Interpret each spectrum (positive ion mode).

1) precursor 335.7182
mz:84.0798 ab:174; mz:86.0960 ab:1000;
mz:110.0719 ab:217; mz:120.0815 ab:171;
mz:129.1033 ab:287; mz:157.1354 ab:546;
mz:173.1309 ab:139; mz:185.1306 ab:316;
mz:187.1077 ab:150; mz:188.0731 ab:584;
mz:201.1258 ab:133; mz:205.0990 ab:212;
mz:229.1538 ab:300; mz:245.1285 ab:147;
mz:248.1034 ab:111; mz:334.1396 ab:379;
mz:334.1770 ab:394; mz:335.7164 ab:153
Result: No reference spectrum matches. No confident formula. Low-mass fragments fit 120.0815 C8H10N+, 86.0960 C5H12N+, 84.0798 C5H10N+. Elutes at 135 s.

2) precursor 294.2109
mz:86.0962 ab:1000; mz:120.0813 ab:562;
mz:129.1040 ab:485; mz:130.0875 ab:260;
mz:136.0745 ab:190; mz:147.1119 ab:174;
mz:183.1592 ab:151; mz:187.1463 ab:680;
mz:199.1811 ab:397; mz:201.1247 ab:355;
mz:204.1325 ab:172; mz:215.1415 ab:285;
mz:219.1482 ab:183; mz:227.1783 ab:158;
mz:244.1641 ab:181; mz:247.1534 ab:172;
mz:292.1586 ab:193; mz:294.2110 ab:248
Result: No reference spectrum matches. No confident formula. Low-mass fragments fit 86.0962 C5H12N+. Elutes at 141 s.

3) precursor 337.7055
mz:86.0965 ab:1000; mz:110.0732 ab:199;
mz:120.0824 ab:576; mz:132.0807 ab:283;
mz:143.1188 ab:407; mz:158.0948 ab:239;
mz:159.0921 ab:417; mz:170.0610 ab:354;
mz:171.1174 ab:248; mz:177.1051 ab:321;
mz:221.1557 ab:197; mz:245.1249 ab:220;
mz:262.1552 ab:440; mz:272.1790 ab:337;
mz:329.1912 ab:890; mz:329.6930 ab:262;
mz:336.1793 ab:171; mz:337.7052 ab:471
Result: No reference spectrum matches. No confident formula. Low-mass fragments fit 120.0824 C8H10N+, 86.0965 C5H12N+. Elutes at 173 s.

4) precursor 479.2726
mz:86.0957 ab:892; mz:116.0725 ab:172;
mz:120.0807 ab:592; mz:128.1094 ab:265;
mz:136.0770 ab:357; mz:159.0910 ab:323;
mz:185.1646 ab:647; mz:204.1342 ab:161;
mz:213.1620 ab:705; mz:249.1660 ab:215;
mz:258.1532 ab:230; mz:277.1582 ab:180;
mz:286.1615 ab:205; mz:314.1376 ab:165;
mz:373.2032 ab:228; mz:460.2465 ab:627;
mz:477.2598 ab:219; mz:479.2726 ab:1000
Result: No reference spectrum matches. No confident formula. Low-mass fragments fit 116.0725 C5H10NO2+, 86.0957 C5H12N+. Elutes at 180 s.

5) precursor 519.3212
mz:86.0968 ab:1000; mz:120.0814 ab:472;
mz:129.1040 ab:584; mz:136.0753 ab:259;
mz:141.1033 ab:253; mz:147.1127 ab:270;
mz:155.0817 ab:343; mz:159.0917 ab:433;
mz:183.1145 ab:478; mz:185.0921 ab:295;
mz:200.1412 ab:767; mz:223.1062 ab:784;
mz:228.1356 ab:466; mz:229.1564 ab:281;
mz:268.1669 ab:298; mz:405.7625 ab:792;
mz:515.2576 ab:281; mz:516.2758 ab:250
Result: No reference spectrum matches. No confident formula. Low-mass fragments fit 147.1127 C6H15N2O2+, 129.1040 C6H13N2O+, 120.0814 C8H10N+, 86.0968 C5H12N+. Elutes at 210 s.

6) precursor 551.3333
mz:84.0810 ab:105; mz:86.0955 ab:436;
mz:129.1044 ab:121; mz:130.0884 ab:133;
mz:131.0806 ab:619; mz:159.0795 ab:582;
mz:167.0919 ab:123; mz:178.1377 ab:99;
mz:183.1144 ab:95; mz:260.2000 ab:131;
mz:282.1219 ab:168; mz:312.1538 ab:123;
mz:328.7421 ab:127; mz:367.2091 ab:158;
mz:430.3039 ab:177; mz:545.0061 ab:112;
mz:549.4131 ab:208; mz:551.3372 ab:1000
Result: Ion formula probably C26H51N2O8S+. Another ion of the same compound would help confirm this. (p = 0.52). Elutes at 282 s.
Annotated peaks: 551.3372 C26H51N2O8S+ (precursor); 430.3039 C23H44NO4S+; 367.2091 C15H31N2O8+; 183.1144 C9H15N2O2+; 167.0919 C6H15O5+; 130.0884 C6H12NO2+; 129.1044 C6H13N2O+; 86.0955 C5H12N+; 84.0810 C5H10N+

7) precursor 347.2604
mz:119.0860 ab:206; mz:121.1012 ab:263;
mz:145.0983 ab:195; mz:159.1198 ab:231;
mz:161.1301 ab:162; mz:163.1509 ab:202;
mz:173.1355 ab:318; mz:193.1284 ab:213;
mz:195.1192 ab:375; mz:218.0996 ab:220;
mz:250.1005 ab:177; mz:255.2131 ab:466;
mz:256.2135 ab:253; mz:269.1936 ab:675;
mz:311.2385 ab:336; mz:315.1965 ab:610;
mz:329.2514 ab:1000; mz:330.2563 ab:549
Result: Ion formula probably C22H35O3+. (p = 0.89). Elutes at 310 s.
Annotated peaks: 329.2514 C22H33O2+ (loss of H2O); 311.2385 C22H31O+ (loss of 2 H2O); 269.1936 C19H25O+ (loss of C3H10O2); 255.2131 C19H27+ (loss of C3H8O3); 121.1012 C9H13+; 119.0860 C9H11+

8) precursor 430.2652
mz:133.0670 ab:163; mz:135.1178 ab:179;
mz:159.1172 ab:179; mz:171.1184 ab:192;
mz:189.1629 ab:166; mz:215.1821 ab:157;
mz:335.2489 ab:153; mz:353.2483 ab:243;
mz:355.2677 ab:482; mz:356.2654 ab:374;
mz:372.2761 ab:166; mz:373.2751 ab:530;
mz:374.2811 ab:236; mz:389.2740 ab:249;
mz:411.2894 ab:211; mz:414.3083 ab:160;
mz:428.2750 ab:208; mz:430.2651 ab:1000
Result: Ion formula probably C24H38NaO5+. What was isolated is the M+1 isotope of that ion. (p = 0.70). Elutes at 317 s.

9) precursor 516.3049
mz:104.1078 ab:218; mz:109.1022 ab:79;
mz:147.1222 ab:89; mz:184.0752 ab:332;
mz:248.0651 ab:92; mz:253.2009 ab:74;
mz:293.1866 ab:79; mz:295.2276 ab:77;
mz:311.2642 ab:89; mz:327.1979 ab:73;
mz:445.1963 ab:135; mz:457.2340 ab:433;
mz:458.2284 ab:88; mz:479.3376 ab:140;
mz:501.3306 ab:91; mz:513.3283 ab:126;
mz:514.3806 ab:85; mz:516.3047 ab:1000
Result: A weak lead: LPC 16:1, C24H48NO7P, [M+Na]+. This scan alone may not settle the call. (p = 0.69). Elutes at 424 s.
Annotated peaks: 516.3047 C24H48NNaO7P+ (precursor); 458.2284 C20H38NNaO7P+ (loss of C4H10); 457.2340 C21H39NaO7P+ (loss of C3H9N); 293.1866 C14H30O4P+; 109.1022 C8H13+; 104.1078 C5H14NO+

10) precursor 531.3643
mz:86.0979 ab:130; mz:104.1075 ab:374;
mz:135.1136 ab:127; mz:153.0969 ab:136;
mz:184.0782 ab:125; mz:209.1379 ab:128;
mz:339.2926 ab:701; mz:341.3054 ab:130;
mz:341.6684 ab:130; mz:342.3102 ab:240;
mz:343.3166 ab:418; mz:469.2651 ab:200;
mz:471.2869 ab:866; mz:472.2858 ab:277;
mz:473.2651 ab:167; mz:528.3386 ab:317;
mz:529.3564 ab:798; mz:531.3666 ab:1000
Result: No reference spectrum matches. No confident formula. Low-mass fragments fit 104.1075 C5H14NO+, 86.0979 C5H12N+. Elutes at 488 s.

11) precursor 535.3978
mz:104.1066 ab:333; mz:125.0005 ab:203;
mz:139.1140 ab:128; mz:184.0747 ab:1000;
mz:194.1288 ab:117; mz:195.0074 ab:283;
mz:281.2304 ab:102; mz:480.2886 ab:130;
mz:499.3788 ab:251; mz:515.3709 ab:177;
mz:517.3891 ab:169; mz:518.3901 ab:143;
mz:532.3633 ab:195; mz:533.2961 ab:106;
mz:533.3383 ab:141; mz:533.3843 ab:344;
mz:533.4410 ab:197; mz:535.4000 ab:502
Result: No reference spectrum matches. No confident formula. Neutral losses: H2O to 517.3891, 2 H2O to 499.3788. Low-mass fragments fit 139.1140 C9H15O+, 104.1066 C5H14NO+. Elutes at 539 s.

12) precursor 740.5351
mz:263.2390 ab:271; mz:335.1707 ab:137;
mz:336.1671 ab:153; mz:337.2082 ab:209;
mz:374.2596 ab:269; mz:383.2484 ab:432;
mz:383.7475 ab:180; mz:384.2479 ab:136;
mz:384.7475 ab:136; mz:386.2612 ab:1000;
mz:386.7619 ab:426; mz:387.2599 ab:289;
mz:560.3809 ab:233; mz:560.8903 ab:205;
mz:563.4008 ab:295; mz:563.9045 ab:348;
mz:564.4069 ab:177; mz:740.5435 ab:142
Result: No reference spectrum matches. No confident formula. Elutes at 556 s.

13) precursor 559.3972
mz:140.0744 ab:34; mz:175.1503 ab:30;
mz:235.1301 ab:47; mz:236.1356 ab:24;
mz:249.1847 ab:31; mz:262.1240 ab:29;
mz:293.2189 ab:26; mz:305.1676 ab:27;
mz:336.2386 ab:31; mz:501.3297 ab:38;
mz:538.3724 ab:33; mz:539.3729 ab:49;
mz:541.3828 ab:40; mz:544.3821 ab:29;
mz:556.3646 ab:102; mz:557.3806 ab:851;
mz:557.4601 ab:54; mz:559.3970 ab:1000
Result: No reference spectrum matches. Ranked ion formulas (unconfirmed): C29H55N2O8+ (73% of fragment height). Elutes at 581 s.

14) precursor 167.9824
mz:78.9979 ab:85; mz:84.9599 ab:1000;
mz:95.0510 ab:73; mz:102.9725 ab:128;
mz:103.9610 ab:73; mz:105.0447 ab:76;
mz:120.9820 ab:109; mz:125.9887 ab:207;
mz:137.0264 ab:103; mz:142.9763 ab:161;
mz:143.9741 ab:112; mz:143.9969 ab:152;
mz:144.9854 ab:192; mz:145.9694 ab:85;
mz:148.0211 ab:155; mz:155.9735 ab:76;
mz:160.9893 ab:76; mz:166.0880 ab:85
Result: Reads as inorganic or metal-containing ion. This scan alone may not settle the call. (p = 0.75). Elutes at 902 s.

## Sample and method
Source: Mus musculus
MS platform: maXis
Method: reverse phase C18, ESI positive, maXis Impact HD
Material: feces
Health: obese, CD8KO
Antibiotics: none
Strain: C57Bl/6
Genotype: Cd8a knockout
Treatment: high-fat diet
Extract: ethanol-water (9:1)
Time: 11 months
Data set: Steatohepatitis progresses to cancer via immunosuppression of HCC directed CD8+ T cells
